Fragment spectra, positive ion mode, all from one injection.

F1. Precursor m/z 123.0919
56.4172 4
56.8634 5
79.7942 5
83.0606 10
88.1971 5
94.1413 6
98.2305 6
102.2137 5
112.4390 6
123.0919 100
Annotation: The ion is C7H11N2+. This scan alone may not settle the call. RT = 387 s

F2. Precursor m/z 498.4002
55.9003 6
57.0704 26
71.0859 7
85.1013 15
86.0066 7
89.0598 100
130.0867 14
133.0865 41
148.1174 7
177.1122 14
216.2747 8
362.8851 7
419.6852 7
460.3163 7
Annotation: Tentatively CCCCCCCCCCCOCCOCCOCCOCCOCCOCCOCCO or a related isomer (C25H52O8, [M+NH4]+). Class: Organooxygen compounds. Estimated probability 0.66. RT = 391 s.
Assigned peaks: m/z 57.0704 C4H9+ | m/z 71.0859 C5H11+ | m/z 85.1013 C6H13+ | m/z 89.0598 C4H9O2+ | m/z 133.0865 C6H13O3+ | m/z 177.1122 C8H17O4+
Structure candidates for C25H52O8 [M+NH4]+, most likely first: CCCCCCCCCCCOCCOCCOCCOCCOCCOCCOCCO: 66% | none of these: 34%

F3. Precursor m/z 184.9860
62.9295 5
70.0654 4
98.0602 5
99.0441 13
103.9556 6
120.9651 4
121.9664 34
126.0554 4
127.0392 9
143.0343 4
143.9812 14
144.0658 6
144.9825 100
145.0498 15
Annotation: Reads as inorganic or metal-containing ion. Estimated probability 0.80. RT = 422 s

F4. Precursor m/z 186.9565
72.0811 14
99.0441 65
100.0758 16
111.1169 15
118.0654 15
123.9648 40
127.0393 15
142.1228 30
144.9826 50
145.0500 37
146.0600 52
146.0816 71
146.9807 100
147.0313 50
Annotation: No annotation. RT = 435 s

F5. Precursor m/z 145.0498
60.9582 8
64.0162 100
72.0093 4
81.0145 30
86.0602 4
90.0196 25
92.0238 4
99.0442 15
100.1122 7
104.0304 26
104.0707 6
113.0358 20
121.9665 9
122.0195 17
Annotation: The ion is C6H9O4+. RT = 448 s

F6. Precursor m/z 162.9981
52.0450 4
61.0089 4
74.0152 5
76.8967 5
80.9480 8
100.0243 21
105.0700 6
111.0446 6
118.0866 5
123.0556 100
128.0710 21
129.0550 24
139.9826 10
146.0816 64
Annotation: Unassigned. RT = 466 s

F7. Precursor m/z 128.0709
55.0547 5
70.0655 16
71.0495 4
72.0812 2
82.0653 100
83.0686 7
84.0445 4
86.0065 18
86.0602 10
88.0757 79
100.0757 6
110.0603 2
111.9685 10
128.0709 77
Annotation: Ion C6H10NO2+, likely [M+H]+ of C6H9NO2; structure open. Class: Carboxylic acids and derivatives. Estimated probability 0.82. RT = 515 s.
Assigned peaks: m/z 55.0547 C4H7+ | m/z 70.0655 C4H8N+ | m/z 71.0495 C4H7O+ | m/z 82.0653 C5H8N+ | m/z 84.0445 C4H6NO+ | m/z 86.0602 C4H8NO+ | m/z 100.0757 C5H10NO+ | m/z 128.0709 C6H10NO2+ (precursor)
Structure candidates for C6H9NO2 [M+H]+, most likely first: 2,3,4,5-tetrahydropyridine-2-carboxylic acid, O=C(O)C1CCCC=N1: 7% | 4-methyl-2,3-dihydro-1H-pyrrole-2-carboxylic acid, CC1=CNC(C(=O)O)C1: 6% | none of these: 87%

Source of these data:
Organism: Staphylococcus aureus
MS platform: Q Exactive
Preparation in this study: Culture supernatants sampled every 30 min up to 210 min; reverse phase C18 LC-MS/MS, positive electrospray, Q Exactive.
Medium: RPMI + 10% LB
Time: 150 min
Material: culture supernatant
Method: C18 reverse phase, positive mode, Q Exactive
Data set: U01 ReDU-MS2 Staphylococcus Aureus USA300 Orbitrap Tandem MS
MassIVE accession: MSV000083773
